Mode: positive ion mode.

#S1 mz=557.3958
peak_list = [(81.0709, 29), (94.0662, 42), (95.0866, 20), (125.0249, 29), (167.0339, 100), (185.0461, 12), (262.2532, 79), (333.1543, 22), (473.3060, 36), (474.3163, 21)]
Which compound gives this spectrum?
Tentative composition C33H53N2O5+. Eluted at 406 s.

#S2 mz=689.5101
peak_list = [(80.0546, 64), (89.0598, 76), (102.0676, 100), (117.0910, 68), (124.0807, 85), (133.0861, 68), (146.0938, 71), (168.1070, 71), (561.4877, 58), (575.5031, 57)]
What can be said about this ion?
Tentative composition C38H74O8P+. This ion alone may not settle the call. Eluted at 375 s.
Assigned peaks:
575.5031 = C37H67O4+
561.4877 = C36H65O4+
117.0910 = C6H13O2+

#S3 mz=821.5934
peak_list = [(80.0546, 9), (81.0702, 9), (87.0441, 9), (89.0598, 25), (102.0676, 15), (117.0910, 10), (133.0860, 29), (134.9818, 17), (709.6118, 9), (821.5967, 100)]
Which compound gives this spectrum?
Ion C42H86NaO13+, likely [M+Na]+ of C42H86O13; structure open. This ion alone may not settle the call. Eluted at 373 s.
Assigned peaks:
821.5967 = C42H86NaO13+ precursor
133.0860 = C6H13O3+
117.0910 = C6H13O2+
89.0598 = C4H9O2+
87.0441 = C4H7O2+
81.0702 = C6H9+

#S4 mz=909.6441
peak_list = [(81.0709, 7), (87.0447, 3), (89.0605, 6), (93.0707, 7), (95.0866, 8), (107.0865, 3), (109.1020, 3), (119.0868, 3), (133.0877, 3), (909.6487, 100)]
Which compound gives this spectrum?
Ion C46H94NaO15+, likely [M+Na]+ of C46H94O15; structure open. This ion alone may not settle the call. Eluted at 373 s.
Assigned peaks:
909.6487 = C46H94NaO15+ precursor
109.1020 = C8H13+
107.0865 = C8H11+
93.0707 = C7H9+
89.0605 = C4H9O2+
87.0447 = C4H7O2+
81.0709 = C6H9+

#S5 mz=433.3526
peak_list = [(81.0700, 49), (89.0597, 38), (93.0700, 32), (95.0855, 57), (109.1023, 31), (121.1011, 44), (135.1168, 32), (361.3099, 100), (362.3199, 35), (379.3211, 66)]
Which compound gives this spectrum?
Ion C24H49O6+, likely [M+H]+ of C24H48O6; structure open. Eluted at 284 s.
Possible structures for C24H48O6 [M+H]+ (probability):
CCCCCCCC(O)C(O)CCC(O)C(O)CCCCCCCCCCC(=O)O (in silico) 6%
Tetrasclerol F, CCCCCCCCCC(O)C(O)CCC(O)C(O)CCCCCCCCC(=O)O 4%
something else 90%
Assigned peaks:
379.3211 = C24H43O3+ (loss of 3 H2O)
362.3199 = C24H42O2+•
361.3099 = C24H41O2+ (loss of H8O4)
135.1168 = C10H15+
121.1011 = C9H13+
95.0855 = C7H11+
93.0700 = C7H9+
81.0700 = C6H9+

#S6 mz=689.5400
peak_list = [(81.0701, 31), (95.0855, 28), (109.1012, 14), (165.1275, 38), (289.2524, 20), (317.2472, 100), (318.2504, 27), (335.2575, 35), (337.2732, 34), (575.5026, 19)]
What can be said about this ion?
Small ions: 165.1275 C11H17O+, 109.1012 C8H13+, 95.0855 C7H11+, 81.0701 C6H9+. Eluted at 384 s.

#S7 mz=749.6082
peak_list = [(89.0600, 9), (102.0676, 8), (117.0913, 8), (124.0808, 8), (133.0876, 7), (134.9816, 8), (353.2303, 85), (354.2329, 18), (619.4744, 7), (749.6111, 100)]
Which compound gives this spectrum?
Small ions: 117.0913 C6H13O2+, 89.0600 C4H9O2+. Eluted at 416 s.

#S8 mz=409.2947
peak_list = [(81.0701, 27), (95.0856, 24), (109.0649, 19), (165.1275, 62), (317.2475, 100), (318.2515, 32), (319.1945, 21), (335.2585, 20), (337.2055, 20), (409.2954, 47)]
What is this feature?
Small ions: 165.1275 C11H17O+, 109.0649 C7H9O+, 95.0856 C7H11+, 81.0701 C6H9+. Eluted at 310 s.

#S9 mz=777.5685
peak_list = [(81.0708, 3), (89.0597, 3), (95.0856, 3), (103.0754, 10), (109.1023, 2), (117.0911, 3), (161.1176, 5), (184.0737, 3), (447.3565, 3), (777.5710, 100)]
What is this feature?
Tentative composition C40H82NaO12+. This ion alone may not settle the call. Eluted at 374 s.
Assigned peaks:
777.5710 = C40H82NaO12+ precursor
184.0737 = C9H12O4+•
161.1176 = C8H17O3+
117.0911 = C6H13O2+
103.0754 = C5H11O2+
95.0856 = C7H11+
89.0597 = C4H9O2+
81.0708 = C6H9+

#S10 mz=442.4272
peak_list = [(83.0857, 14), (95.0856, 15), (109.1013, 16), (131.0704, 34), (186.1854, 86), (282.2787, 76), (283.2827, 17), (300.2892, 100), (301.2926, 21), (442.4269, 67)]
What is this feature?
Tentatively the lipid Cer 27:0;O2 (C27H55NO3, [M+H]+). Eluted at 309 s.
Assigned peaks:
442.4269 = C27H56NO3+ precursor
300.2892 = C18H38NO2+
282.2787 = C18H36NO+
186.1854 = C11H24NO+
131.0704 = C6H11O3+
109.1013 = C8H13+
95.0856 = C7H11+
83.0857 = C6H11+

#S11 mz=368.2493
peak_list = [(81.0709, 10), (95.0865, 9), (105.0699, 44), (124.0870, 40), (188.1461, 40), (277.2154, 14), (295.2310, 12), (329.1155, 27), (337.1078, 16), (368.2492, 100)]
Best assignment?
Small ions: 124.0870 C6H10N3+, 105.0699 C8H9+. Eluted at 269 s.

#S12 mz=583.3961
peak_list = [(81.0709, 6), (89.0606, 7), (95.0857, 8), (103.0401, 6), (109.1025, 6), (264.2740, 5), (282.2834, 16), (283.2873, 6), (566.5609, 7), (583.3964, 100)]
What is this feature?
Tentative composition C34H56NaO6+. This ion alone may not settle the call. Eluted at 378 s.

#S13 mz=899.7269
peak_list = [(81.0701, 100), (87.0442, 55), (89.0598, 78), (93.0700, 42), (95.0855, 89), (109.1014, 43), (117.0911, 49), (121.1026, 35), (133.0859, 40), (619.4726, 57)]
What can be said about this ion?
Small ions: 133.0859 C6H13O3+, 117.0911 C6H13O2+, 109.1014 C8H13+, 95.0855 C7H11+, 93.0700 C7H9+, 89.0598 C4H9O2+, 87.0442 C4H7O2+, 81.0701 C6H9+. Eluted at 418 s.

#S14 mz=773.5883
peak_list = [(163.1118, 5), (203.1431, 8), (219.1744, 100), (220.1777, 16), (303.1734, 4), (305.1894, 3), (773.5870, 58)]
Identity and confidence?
Tentative composition C54H77O3+. Eluted at 369 s.
Assigned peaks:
773.5870 = C54H77O3+ precursor
219.1744 = C15H23O+
203.1431 = C14H19O+
163.1118 = C11H15O+

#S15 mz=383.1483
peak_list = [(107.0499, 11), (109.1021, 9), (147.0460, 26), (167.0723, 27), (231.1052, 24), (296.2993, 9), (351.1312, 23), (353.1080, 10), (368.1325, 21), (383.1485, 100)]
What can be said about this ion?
Small ions: 107.0499 C7H7O+. Eluted at 265 s.

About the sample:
Organism: Zea mays with Bacillus subtilis
MS platform: Q-Exactive
Preparation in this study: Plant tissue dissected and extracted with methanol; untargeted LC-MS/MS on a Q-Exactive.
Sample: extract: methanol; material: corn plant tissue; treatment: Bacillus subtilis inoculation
Data set: Corn-Bacillus Interaction V
MassIVE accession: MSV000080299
